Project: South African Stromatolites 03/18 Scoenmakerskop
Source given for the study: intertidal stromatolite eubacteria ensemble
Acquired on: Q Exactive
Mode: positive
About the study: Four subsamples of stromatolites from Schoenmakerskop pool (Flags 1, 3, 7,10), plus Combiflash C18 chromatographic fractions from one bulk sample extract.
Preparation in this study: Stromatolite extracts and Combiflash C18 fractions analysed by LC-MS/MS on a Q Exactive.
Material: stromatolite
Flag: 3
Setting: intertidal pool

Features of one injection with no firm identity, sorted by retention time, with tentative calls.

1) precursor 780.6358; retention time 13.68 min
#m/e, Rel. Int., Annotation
780.6359, 100, C46H86NO8+ precursor
516.3896, 50, C28H54NO7+
498.3794, 30, C28H52NO6+
454.3895, 7, C27H52NO4+
436.3783, 3, C27H50NO3+
252.1444, 67, C10H22NO6+
236.1503, 3, C10H22NO5+
216.1233, 3, C10H18NO4+
118.0864, 21, C5H12NO2+
100.0757, 4, C5H10NO+
Assignment: Tentative composition C46H86NO8+. Estimated probability 0.62.

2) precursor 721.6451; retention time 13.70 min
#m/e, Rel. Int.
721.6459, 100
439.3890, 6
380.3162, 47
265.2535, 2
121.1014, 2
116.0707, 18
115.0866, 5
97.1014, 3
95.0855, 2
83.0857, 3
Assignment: By mass alone: 116.0707 C5H10NO2+, 115.0866 C5H11N2O+, 97.1014 C7H13+, 83.0857 C6H11+. Candidate ion formulas, none certain: C44H85N2O5+ (score 0.15, explains 97%). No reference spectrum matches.

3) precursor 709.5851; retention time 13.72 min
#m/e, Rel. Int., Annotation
427.3321, 99, 
368.3075, 17, C24H38N3+
367.3039, 31, 
366.3005, 21, C22H40NO3+
354.2918, 27, C23H36N3+
353.2881, 47, 
352.2850, 36, C21H38NO3+
129.1023, 34, C6H13N2O+
116.0707, 72, C5H10NO2+
115.0868, 100, C5H11N2O+
Assignment: Tentative composition C40H77N4O6+. Estimated probability 0.58.

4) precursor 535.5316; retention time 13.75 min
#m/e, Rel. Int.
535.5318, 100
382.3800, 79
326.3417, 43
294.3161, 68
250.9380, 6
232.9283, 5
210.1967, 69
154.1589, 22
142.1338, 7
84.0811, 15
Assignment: By mass alone: 154.1589 C10H20N+, 84.0811 C5H10N+. Possible markers: 84.0811 (lysine or pipecolate immonium). Candidate ion formulas, none certain: C33H67N4O+ (score 0.13, explains 80%). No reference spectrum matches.

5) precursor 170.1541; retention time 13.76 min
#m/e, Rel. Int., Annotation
170.1541, 79, C10H20NO+ precursor
147.0321, 11, 
146.9811, 6, 
128.9703, 11, 
128.1434, 100, C8H18N+
111.1169, 21, C8H15+
105.9665, 12, 
87.9560, 59, 
86.9641, 9, 
86.9559, 15, 
Assignment: Likely formula C10H19NO ([M+H]+, ion C10H20NO+). This scan alone may not settle the call. Estimated probability 0.86.

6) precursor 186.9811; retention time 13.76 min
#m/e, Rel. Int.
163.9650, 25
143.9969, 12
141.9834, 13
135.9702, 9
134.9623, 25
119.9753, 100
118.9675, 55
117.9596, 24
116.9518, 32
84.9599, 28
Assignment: Reads as inorganic or metal-containing ion. Estimated probability 0.80.

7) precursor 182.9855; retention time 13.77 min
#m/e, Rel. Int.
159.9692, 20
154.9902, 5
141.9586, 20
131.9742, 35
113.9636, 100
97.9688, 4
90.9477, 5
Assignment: Reads as inorganic or metal-containing ion. Estimated probability 0.80.

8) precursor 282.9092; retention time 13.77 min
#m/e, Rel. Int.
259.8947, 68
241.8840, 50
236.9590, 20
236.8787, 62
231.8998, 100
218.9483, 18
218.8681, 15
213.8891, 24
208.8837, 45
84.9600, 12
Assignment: Reads as inorganic or metal-containing ion. Estimated probability 0.80.

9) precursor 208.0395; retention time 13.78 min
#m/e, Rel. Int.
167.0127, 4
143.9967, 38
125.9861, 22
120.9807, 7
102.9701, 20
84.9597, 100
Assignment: Probably not a sample metabolite as such: calcium adduct ion, CaC7H10N3O2+. Estimated probability 0.80.

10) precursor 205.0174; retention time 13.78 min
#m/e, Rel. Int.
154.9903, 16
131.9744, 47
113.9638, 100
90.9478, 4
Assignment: Reads as inorganic or metal-containing ion. Estimated probability 0.80.

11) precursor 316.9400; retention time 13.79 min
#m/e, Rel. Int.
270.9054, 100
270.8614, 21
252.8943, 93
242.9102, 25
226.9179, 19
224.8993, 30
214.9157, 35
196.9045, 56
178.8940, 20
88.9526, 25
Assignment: Reads as inorganic or metal-containing ion. Estimated probability 0.80.

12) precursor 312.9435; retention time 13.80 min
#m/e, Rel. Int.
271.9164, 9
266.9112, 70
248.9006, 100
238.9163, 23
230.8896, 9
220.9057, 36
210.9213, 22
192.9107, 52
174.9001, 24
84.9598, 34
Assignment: Reads as inorganic or metal-containing ion. Estimated probability 0.80.

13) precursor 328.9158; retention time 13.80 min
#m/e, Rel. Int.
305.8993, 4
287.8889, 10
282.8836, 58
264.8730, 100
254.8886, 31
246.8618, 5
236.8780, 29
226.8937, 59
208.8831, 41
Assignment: Reads as inorganic or metal-containing ion. Estimated probability 0.80.

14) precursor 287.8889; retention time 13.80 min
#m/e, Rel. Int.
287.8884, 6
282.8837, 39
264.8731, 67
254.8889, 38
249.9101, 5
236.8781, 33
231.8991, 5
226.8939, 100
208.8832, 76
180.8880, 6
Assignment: Reads as inorganic or metal-containing ion. Estimated probability 0.80.

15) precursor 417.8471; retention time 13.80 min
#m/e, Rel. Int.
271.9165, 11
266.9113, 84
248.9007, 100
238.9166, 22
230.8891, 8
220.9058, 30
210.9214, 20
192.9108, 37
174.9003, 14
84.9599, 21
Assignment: Reads as inorganic or metal-containing ion. Estimated probability 0.80.

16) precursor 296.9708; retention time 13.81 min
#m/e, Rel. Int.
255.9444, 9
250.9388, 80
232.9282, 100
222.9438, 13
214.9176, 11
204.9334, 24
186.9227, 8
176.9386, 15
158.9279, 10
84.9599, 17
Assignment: Reads as inorganic or metal-containing ion. Estimated probability 0.80.

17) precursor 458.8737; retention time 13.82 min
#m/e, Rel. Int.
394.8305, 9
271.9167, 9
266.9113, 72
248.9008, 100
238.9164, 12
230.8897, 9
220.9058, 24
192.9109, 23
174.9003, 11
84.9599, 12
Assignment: Reads as inorganic or metal-containing ion. Estimated probability 0.80.

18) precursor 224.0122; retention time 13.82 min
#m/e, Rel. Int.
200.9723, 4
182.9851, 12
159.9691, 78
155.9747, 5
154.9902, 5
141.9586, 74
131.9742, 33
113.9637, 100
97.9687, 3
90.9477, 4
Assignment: Reads as inorganic or metal-containing ion. Estimated probability 0.80.

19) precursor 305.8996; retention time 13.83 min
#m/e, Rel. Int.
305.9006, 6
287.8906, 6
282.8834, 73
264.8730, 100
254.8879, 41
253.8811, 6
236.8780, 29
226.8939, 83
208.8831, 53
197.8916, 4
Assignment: Reads as inorganic or metal-containing ion. Estimated probability 0.80.

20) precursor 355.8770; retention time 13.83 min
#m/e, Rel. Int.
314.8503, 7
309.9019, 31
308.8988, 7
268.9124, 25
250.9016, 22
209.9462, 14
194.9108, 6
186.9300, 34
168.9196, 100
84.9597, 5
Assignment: Reads as inorganic or metal-containing ion. Estimated probability 0.80.

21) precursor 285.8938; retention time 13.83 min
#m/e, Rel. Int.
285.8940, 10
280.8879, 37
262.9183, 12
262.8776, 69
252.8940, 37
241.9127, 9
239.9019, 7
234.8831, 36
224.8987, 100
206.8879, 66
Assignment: Reads as inorganic or metal-containing ion. Estimated probability 0.80.

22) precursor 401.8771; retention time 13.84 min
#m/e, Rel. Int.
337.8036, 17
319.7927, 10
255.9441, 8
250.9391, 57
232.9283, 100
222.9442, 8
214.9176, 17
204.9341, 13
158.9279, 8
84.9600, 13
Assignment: Reads as inorganic or metal-containing ion. Estimated probability 0.80.

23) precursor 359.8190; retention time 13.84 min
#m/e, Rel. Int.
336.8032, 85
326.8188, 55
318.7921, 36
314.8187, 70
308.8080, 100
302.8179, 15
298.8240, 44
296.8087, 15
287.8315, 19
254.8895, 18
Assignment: Reads as inorganic or metal-containing ion. Estimated probability 0.80.

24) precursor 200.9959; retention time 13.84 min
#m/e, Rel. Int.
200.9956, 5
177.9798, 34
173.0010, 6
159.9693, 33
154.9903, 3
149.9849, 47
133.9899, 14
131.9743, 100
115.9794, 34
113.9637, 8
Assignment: Reads as inorganic or metal-containing ion. Estimated probability 0.80.

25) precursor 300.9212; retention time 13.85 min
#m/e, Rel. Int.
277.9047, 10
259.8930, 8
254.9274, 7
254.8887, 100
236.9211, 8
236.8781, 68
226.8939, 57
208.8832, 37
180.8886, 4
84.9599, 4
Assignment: Reads as inorganic or metal-containing ion. Estimated probability 0.80.

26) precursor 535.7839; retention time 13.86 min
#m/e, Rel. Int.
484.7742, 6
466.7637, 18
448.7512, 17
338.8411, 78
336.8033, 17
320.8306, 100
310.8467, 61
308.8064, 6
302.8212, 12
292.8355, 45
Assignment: Reads as inorganic or metal-containing ion. Estimated probability 0.80.

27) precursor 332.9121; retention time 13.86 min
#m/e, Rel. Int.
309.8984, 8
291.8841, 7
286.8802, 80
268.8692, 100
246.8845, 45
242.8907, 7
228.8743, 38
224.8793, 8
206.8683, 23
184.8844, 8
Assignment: Reads as inorganic or metal-containing ion. Estimated probability 0.80.

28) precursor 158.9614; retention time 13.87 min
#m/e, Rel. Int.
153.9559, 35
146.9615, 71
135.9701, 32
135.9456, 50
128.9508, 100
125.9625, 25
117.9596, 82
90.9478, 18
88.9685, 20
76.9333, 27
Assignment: Reads as inorganic or metal-containing ion. Estimated probability 0.80.

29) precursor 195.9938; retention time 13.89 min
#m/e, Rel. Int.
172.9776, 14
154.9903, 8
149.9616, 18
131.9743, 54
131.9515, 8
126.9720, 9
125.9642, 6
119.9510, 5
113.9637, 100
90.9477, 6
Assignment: Reads as inorganic or metal-containing ion. Estimated probability 0.80.

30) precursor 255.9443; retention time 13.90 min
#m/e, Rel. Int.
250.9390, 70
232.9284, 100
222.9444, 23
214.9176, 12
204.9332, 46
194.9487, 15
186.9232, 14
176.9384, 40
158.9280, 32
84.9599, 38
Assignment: Reads as inorganic or metal-containing ion. Estimated probability 0.80.
